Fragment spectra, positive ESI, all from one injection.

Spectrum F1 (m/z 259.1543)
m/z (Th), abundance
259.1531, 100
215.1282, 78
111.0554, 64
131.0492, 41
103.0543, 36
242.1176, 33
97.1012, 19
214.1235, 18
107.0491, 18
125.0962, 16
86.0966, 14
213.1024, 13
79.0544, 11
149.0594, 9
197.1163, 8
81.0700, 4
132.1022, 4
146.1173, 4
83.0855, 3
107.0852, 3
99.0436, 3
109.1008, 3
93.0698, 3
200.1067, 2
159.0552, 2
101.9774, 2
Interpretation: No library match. No confident formula. Neutral losses: C6H10O5 to 97.1012. Fragments with one fitting formula: 125.0962 C8H13O+, 111.0554 C5H7N2O+, 97.1012 C7H13+, 86.0966 C5H12N+, 81.0700 C6H9+, 79.0544 C6H7+. Retention 3.0 min.

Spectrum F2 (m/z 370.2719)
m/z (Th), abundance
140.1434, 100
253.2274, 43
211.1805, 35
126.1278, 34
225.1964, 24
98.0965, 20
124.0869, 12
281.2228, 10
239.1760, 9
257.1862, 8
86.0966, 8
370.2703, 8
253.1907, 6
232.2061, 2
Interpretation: Best ion formula, uncertain: C19H36N3O4+. This scan alone may not settle the call. Retention 3.1 min.
Fragment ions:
  m/z 370.2703 C19H36N3O4+ (precursor)
  m/z 281.2228 C16H29N2O2+ (C3H7NO2 lost)
  m/z 257.1862 C13H25N2O3+
  m/z 253.2274 C15H29N2O+
  m/z 253.1907 C14H25N2O2+
  m/z 239.1760 C13H23N2O2+
  m/z 225.1964 C13H25N2O+
  m/z 211.1805 C12H23N2O+
  m/z 140.1434 C9H18N+
  m/z 126.1278 C8H16N+
  m/z 124.0869 C6H10N3+
  m/z 98.0965 C6H12N+
  m/z 86.0966 C5H12N+

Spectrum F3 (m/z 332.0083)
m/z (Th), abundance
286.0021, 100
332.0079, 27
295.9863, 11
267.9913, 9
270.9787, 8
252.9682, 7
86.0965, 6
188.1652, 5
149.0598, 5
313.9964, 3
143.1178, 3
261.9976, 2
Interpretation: Best ion formula, uncertain: C12H14NO4S3+. Retention 3.1 min.
Fragment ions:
  m/z 332.0079 C12H14NO4S3+ (precursor)
  m/z 295.9863 C12H10NO2S3+ (2 H2O lost)
  m/z 286.0021 C11H12NO2S3+ (CH2O2 lost)
  m/z 267.9913 C11H10NOS3+ (CH2O2 + H2O lost)
  m/z 149.0598 C9H9O2+

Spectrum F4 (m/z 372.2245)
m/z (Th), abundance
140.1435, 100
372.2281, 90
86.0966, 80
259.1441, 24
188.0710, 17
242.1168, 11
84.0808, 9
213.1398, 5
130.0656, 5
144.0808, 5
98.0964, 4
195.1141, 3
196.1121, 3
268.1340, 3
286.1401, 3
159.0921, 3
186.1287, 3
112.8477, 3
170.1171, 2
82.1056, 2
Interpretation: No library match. No confident formula. Fragments with one fitting formula: 144.0808 C10H10N+, 140.1435 C9H18N+, 130.0656 C9H8N+, 86.0966 C5H12N+, 84.0808 C5H10N+. Retention 3.2 min.

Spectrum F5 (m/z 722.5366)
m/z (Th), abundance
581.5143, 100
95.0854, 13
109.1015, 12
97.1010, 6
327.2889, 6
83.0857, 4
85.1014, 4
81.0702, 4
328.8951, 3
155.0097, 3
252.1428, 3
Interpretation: Best ion formula, uncertain: C38H77NO9P+. Retention 3.2 min.
Fragment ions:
  m/z 581.5143 C36H69O5+
  m/z 327.2889 C20H39O3+
  m/z 109.1015 C8H13+
  m/z 97.1010 C7H13+
  m/z 95.0854 C7H11+
  m/z 83.0857 C6H11+

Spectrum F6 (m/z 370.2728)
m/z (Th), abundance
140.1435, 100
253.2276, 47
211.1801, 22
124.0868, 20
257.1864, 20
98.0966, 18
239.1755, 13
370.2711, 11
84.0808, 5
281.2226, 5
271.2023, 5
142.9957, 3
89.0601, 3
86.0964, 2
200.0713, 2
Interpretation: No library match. No confident formula. Fragments with one fitting formula: 140.1435 C9H18N+, 124.0868 C6H10N3+, 98.0966 C6H12N+, 84.0808 C5H10N+. Retention 3.3 min.

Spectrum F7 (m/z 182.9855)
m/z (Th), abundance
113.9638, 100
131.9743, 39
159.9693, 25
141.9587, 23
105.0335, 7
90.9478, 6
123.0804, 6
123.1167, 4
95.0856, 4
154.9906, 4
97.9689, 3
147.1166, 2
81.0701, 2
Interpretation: Reads as inorganic or metal-containing ion. Retention 3.3 min.

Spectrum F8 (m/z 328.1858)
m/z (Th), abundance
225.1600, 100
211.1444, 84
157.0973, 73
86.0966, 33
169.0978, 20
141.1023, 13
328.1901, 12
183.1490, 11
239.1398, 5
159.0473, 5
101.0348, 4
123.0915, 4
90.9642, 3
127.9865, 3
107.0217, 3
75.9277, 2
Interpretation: Best ion formula, uncertain: C15H26N3O5+. This scan alone may not settle the call. Retention 3.4 min.
Fragment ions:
  m/z 328.1901 C15H26N3O5+ (precursor)
  m/z 239.1398 C12H19N2O3+ (C3H7NO2 lost)
  m/z 225.1600 C12H21N2O2+
  m/z 211.1444 C11H19N2O2+
  m/z 183.1490 C10H19N2O+
  m/z 169.0978 C8H13N2O2+
  m/z 157.0973 C7H13N2O2+
  m/z 141.1023 C7H13N2O+
  m/z 101.0348 C3H5N2O2+
  m/z 86.0966 C5H12N+

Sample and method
Organism or sample type: Amycolatopsis
Mass spectrometer: Q-Exactive
Study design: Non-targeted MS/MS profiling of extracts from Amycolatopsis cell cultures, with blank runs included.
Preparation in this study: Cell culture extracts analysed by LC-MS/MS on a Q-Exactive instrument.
Method: Q-Exactive LC-MS/MS
Material: cell culture extract
Dataset: Amycolatopsis Extracts
Accession: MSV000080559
